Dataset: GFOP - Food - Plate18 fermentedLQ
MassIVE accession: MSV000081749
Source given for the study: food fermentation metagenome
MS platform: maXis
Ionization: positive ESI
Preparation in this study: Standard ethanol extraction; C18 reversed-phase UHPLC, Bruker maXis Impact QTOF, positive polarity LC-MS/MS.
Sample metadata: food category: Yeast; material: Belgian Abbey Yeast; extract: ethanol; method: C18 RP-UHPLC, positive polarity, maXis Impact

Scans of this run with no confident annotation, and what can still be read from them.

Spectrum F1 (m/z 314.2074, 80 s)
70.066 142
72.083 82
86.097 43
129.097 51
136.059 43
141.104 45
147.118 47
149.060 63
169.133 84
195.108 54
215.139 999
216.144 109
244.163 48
Ion formula probably C15H28N3O4+. This spectrum alone may not be enough to confirm it. Confidence 0.69.
Structure candidates for C15H27N3O4 [M+H]+, most likely first: Val-Val-Pro, CC(C)C(N)C(=O)NC(C(=O)N1CCCC1C(=O)O)C(C)C: 17%; not listed: 83%

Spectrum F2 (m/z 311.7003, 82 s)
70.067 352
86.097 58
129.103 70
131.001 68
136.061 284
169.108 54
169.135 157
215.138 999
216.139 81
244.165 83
Small ions: 86.097 C5H12N+.

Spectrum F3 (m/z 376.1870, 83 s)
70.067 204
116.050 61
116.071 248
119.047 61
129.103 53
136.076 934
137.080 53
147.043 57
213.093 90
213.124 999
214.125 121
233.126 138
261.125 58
Likely Tyr-Pro-Pro, NC(Cc1ccc(O)cc1)C(=O)N1CCCC1C(=O)N1CCCC1C(=O)O or a close isomer (C19H25N3O5, [M+H]+). Likely class: Polypeptides. Confidence 0.72.
Structure candidates for C19H25N3O5 [M+H]+, most likely first: Tyr-Pro-Pro, NC(Cc1ccc(O)cc1)C(=O)N1CCCC1C(=O)N1CCCC1C(=O)O: 72%; not listed: 28%

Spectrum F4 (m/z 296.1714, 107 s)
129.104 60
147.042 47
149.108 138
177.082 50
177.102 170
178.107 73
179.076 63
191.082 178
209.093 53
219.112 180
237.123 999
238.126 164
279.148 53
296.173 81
Small ions: 149.108 C9H13N2+. Tentative formulas, best first: C13H22N5O3+ 0.88. If right, neutral C13H21N5O3, [M+H]+.

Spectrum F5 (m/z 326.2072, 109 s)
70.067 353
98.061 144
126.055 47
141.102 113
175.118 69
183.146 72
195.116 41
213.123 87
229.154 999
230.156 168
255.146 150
Ion formula C16H28N3O4+; adduct and structure open. A better scan would help confirm this.

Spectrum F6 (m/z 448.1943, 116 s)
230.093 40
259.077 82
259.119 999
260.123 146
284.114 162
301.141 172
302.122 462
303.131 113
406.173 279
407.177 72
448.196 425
[M+H]+ of C19H25N7O6; best candidate, uncertain: NC1=NC2NCC(CNc3ccc(C(=O)NC(CCC(=O)O)C(=O)O)cc3)NC2C(=O)N1. Likely class: Carboxylic acids and derivatives. Confidence 0.57.
Structure candidates for C19H25N7O6 [M+H]+, most likely first: NC1=NC2NCC(CNc3ccc(C(=O)NC(CCC(=O)O)C(=O)O)cc3)NC2C(=O)N1: 57%; not listed: 43%

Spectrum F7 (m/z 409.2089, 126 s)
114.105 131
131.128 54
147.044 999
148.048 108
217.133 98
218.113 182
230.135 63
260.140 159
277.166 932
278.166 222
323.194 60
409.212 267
Losses from the precursor: C5H8O4 to 277.166. Ion formula probably C19H29N4O6+. Confidence 0.50.

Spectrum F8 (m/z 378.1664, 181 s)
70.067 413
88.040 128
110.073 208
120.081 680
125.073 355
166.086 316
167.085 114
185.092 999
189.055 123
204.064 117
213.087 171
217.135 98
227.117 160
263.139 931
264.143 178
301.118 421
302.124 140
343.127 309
[M+H]+ of C18H23N3O6; a weak lead is Asp-Pro-Phe, NC(CC(=O)O)C(=O)N1CCCC1C(=O)NC(Cc1ccccc1)C(=O)O or something close to it. Likely class: Polypeptides. Confidence 0.50.
Structure candidates for C18H23N3O6 [M+H]+, most likely first: Asp-Pro-Phe, NC(CC(=O)O)C(=O)N1CCCC1C(=O)NC(Cc1ccccc1)C(=O)O: 50%; not listed: 50%

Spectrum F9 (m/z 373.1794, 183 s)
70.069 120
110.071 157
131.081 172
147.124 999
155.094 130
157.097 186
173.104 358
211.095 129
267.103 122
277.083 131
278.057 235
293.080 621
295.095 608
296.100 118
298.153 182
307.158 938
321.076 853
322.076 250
Small ions: 147.124 C5H15N4O+, 131.081 C5H11N2O2+, 110.071 C5H8N3+. Often a marker: 110.071 (histidine immonium); isomers are possible.

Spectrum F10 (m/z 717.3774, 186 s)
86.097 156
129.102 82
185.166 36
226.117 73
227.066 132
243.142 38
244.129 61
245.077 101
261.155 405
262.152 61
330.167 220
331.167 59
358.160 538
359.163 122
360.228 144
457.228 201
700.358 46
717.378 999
C30H53N8O12+; most likely C30H52N8O12 as [M+H]+. No structure assigned. Confidence 0.80.

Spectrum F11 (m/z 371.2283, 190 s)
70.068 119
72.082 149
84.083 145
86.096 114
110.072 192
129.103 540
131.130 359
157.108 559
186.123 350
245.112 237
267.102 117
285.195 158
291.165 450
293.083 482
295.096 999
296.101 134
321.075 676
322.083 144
Small ions: 131.130 C5H15N4+, 129.103 C6H13N2O+, 86.096 C5H12N+.

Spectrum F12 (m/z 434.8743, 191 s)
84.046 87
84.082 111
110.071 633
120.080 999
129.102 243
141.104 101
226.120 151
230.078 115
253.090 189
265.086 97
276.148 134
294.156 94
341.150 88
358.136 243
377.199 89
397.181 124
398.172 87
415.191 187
Small ions: 120.080 C8H10N+, 110.071 C5H8N3+. Often a marker: 120.080 (phenylalanine immonium), 110.071 (histidine immonium); isomers are possible.

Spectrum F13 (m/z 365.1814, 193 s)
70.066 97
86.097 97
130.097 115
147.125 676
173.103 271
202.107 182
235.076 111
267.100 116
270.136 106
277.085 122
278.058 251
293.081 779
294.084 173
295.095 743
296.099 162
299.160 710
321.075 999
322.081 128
Small ions: 173.103 C6H13N4O2+, 147.125 C5H15N4O+, 130.097 C5H12N3O+, 70.066 C4H8N+.

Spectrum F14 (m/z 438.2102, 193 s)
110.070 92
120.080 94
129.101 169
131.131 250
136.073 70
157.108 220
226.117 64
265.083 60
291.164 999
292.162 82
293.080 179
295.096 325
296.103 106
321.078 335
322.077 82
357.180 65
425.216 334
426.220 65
Small ions: 157.108 C6H13N4O+, 120.080 C8H10N+.

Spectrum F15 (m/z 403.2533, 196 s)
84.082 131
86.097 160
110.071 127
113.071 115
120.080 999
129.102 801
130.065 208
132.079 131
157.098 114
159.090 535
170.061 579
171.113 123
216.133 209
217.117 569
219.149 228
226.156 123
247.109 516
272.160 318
Small ions: 130.065 C9H8N+, 120.080 C8H10N+, 113.071 C5H9N2O+, 110.071 C5H8N3+, 86.097 C5H12N+. Often a marker: 130.065 (indole methylene), 120.080 (phenylalanine immonium), 86.097 (leucine or isoleucine immonium); isomers are possible.

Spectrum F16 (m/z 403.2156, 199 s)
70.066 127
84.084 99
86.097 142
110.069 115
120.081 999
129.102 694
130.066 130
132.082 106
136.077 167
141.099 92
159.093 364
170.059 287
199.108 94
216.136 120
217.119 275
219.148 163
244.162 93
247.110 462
Small ions: 136.077 C8H10NO+, 132.082 C9H10N+, 130.066 C9H8N+, 120.081 C8H10N+, 86.097 C5H12N+. Often a marker: 136.077 (tyrosine immonium), 120.081 (phenylalanine immonium); isomers are possible.

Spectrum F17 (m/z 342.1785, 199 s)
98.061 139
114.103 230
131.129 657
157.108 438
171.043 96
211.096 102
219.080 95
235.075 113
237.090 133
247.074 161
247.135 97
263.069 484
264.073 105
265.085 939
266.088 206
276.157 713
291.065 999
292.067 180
Small ions: 157.108 C6H13N4O+, 131.129 C5H15N4+, 114.103 C5H12N3+, 98.061 C5H8NO+.

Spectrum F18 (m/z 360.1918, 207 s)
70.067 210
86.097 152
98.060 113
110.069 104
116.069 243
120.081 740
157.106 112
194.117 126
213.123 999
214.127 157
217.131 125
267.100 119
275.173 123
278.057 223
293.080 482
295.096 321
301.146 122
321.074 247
Likely Phe-Pro-Pro, NC(Cc1ccccc1)C(=O)N1CCCC1C(=O)N1CCCC1C(=O)O or a close isomer (C19H25N3O4, [M+H]+).

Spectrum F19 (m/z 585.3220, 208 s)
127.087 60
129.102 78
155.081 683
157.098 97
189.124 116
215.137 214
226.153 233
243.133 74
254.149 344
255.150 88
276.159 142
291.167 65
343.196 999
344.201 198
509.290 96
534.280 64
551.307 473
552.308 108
Small ions: 157.098 C7H13N2O2+, 129.102 C6H13N2O+, 127.087 C6H11N2O+.

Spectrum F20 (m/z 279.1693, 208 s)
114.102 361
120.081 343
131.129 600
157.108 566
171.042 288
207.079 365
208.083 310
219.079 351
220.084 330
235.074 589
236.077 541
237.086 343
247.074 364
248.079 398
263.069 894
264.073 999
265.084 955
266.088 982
Small ions: 131.129 C5H15N4+, 120.081 C8H10N+, 114.102 C5H12N3+. Often a marker: 120.081 (phenylalanine immonium); isomers are possible.

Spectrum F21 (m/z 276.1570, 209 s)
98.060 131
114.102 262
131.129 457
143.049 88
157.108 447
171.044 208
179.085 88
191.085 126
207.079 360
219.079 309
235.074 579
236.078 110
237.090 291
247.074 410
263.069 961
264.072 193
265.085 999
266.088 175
Small ions: 157.108 C6H13N4O+, 131.129 C5H15N4+, 114.102 C5H12N3+, 98.060 C5H8NO+.

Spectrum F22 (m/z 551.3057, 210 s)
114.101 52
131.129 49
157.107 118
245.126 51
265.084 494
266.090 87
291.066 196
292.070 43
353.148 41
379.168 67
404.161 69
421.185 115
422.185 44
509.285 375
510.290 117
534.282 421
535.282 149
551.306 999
[M+H]+ of C28H38N8O4; best candidate, uncertain: Hordatine A, NC(N)=NCCCCNC(=O)C=Cc1ccc2c(c1)C(C(=O)NCCCCN=C(N)N)C(c1ccc(O)cc1)O2. Likely class: 2-arylbenzofuran flavonoids. Confidence 0.66.
Structure candidates for C28H38N8O4 [M+H]+, most likely first: Hordatine A, NC(N)=NCCCCNC(=O)C=Cc1ccc2c(c1)C(C(=O)NCCCCN=C(N)N)C(c1ccc(O)cc1)O2: 66%; NNC=NCCCCNC(=O)C=Cc1ccc2c(c1)C(C(=O)NCCCCN=CNN)C(c1ccc(O)cc1)O2: 4%; not listed: 30%

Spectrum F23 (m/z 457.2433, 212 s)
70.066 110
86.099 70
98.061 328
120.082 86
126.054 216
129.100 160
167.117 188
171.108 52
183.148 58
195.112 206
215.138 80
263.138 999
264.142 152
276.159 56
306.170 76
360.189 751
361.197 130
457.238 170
C24H33N4O5+; most likely C24H32N4O5 as [M+H]+. No structure assigned.

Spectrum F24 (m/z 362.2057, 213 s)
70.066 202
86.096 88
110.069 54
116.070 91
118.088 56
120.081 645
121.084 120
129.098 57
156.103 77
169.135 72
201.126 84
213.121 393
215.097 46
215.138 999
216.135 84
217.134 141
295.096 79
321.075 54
Small ions: 120.081 C8H10N+, 116.070 C5H10NO2+, 86.096 C5H12N+. Often a marker: 120.081 (phenylalanine immonium); isomers are possible.

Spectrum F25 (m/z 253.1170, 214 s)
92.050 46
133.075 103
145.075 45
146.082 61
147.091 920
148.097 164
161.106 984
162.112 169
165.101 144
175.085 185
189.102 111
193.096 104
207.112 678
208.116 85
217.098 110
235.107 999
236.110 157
Losses from the precursor: H2O to 235.107, CH2O2 to 207.112, C2H4O2 to 193.096, CH2O2 + H2O to 189.102. Ion formula probably C12H17N2O4+. This spectrum alone may not be enough to confirm it.
